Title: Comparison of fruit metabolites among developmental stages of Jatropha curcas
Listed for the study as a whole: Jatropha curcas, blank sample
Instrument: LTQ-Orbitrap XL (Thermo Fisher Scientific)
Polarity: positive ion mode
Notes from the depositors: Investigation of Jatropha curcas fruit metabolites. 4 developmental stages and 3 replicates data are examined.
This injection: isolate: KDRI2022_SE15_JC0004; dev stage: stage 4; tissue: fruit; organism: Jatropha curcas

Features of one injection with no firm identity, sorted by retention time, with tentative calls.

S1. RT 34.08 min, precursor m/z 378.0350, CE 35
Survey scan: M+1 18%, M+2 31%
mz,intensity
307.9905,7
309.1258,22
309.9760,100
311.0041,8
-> Likely inorganic or metal-containing ion. This scan alone may not settle the call. Estimated probability 0.78.

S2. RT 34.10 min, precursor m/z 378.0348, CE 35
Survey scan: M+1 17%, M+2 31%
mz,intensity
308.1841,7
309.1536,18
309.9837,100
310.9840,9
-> Likely inorganic or metal-containing ion. Estimated probability 0.80.

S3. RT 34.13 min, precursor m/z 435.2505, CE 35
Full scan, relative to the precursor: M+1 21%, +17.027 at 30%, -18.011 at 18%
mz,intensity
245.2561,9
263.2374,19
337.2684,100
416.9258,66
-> Ion formula probably C21H40O7P+. This scan alone may not settle the call. Some main peaks are unassigned, so the spectrum may be mixed.

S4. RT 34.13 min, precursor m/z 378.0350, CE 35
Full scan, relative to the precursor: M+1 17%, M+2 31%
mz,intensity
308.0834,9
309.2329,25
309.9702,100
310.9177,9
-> Likely inorganic or metal-containing ion. This scan alone may not settle the call. Estimated probability 0.78.

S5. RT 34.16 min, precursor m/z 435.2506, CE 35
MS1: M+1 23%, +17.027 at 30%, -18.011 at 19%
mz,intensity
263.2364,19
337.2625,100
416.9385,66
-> Ion formula probably C21H40O7P+. This scan alone may not settle the call. Some main peaks are unassigned, so the spectrum may be mixed.

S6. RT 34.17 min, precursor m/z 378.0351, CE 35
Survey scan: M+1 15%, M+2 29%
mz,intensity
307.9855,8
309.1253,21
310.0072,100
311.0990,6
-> Likely inorganic or metal-containing ion. This scan alone may not settle the call. Estimated probability 0.78.

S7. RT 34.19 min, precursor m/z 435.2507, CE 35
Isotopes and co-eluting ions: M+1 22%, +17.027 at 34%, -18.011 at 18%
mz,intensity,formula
245.2135,10,C14H29O3+
263.2436,19,
337.2276,100,
416.3301,10,
417.0420,57,
-> Probably LPA 18:2, C21H39O7P, as [M+H]+. This scan alone may not settle the call. Estimated probability 0.71.

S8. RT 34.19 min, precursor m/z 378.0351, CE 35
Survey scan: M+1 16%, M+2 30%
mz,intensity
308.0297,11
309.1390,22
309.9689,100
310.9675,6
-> Likely inorganic or metal-containing ion. This scan alone may not settle the call. Estimated probability 0.78.

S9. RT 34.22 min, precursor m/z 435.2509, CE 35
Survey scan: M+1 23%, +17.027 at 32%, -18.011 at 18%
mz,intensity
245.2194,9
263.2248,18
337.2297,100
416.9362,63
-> Probably LPA 18:2, C21H39O7P, as [M+H]+. This scan alone may not settle the call. Estimated probability 0.71.

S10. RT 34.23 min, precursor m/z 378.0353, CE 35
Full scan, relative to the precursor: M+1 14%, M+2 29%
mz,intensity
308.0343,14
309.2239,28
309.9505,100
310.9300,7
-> Likely inorganic or metal-containing ion. This scan alone may not settle the call. Estimated probability 0.78.

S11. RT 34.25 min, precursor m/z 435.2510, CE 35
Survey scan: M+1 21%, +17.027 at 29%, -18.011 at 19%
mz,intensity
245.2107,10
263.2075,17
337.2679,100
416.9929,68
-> Ion formula probably C21H40O7P+. This scan alone may not settle the call. Some main peaks are unassigned, so the spectrum may be mixed.

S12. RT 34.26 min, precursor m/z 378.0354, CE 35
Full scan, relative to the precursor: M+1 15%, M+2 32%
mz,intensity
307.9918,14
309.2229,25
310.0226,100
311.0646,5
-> Likely inorganic or metal-containing ion. This scan alone may not settle the call. Estimated probability 0.78.

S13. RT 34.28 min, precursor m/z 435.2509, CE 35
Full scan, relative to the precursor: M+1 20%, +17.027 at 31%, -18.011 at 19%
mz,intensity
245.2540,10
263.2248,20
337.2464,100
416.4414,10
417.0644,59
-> Ion formula probably C21H40O7P+. This scan alone may not settle the call. Some main peaks are unassigned, so the spectrum may be mixed.

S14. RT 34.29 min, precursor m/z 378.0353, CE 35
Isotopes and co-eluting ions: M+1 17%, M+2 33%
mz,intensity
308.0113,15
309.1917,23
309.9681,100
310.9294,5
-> Likely inorganic or metal-containing ion. Estimated probability 0.80.

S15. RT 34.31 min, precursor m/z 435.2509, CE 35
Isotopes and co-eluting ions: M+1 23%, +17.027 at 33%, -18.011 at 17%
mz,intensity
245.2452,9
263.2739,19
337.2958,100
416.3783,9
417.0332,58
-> Ion formula probably C21H40O7P+. This scan alone may not settle the call. Some main peaks are unassigned, so the spectrum may be mixed.

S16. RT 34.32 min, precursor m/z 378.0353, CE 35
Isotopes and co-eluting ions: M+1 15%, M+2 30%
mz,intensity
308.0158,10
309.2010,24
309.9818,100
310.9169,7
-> Likely inorganic or metal-containing ion. Estimated probability 0.65.

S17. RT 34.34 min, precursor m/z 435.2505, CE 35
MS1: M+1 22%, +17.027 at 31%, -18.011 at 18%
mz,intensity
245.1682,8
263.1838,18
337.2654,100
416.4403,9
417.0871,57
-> Ion formula probably C21H40O7P+. This scan alone may not settle the call. Some main peaks are unassigned, so the spectrum may be mixed.

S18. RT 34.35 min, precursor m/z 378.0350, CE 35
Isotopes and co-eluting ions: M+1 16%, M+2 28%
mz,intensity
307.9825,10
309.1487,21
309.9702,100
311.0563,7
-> Likely inorganic or metal-containing ion. This scan alone may not settle the call. Estimated probability 0.78.

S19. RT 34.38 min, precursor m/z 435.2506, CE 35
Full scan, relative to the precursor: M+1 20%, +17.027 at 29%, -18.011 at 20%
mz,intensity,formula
245.2272,9,C18H29+
263.2473,18,
337.2324,100,
416.9477,66,
-> A weak lead: LPA 18:2, C21H39O7P, [M+H]+. This scan alone may not settle the call. Estimated probability 0.68.

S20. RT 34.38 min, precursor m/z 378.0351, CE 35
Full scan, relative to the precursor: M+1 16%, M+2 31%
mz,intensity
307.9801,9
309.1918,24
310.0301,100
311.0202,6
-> Likely inorganic or metal-containing ion. This scan alone may not settle the call. Estimated probability 0.78.

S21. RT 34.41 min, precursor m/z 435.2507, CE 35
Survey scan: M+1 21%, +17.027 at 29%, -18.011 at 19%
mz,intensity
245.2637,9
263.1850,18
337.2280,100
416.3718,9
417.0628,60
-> A weak lead: LPA 18:2, C21H39O7P, [M+H]+. This scan alone may not settle the call. Estimated probability 0.68.

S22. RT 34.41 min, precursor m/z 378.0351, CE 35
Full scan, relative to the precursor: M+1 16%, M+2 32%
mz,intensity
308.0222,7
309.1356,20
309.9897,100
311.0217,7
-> Likely inorganic or metal-containing ion. This scan alone may not settle the call. Estimated probability 0.78.

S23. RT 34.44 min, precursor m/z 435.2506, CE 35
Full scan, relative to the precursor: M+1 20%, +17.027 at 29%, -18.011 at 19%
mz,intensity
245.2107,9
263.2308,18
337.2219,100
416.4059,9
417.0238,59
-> Ion formula probably C21H40O7P+. This scan alone may not settle the call.

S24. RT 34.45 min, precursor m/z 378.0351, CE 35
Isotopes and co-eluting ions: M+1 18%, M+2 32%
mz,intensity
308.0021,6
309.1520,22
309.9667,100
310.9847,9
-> Likely inorganic or metal-containing ion. This scan alone may not settle the call. Estimated probability 0.78.

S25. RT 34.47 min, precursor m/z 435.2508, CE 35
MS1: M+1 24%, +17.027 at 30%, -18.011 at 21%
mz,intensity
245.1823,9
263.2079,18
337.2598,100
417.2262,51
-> Ion formula probably C21H40O7P+. This scan alone may not settle the call.

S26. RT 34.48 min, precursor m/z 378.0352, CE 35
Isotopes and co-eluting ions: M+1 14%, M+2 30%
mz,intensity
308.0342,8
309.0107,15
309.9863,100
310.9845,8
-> Likely inorganic or metal-containing ion. Estimated probability 0.65.

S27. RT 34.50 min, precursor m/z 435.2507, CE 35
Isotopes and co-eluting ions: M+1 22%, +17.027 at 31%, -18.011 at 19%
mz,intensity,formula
245.2645,10,
263.2618,20,
337.2354,100,C20H33O4+ loss of CH7O3P
416.4481,13,
417.0624,57,
-> A weak lead: LPA 18:2, C21H39O7P, [M+H]+. This scan alone may not settle the call. Estimated probability 0.68.

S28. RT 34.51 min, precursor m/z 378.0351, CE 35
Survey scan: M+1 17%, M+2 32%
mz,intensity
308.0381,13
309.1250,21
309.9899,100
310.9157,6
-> Likely inorganic or metal-containing ion. This scan alone may not settle the call. Estimated probability 0.78.

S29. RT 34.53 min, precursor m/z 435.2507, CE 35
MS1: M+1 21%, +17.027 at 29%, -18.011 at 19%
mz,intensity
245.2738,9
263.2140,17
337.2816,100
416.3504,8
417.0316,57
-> Ion formula probably C21H40O7P+. This scan alone may not settle the call. Some main peaks are unassigned, so the spectrum may be mixed.

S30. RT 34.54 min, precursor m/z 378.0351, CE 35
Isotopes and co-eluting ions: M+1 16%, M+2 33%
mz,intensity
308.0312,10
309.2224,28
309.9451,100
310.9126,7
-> Likely inorganic or metal-containing ion. This scan alone may not settle the call. Estimated probability 0.78.
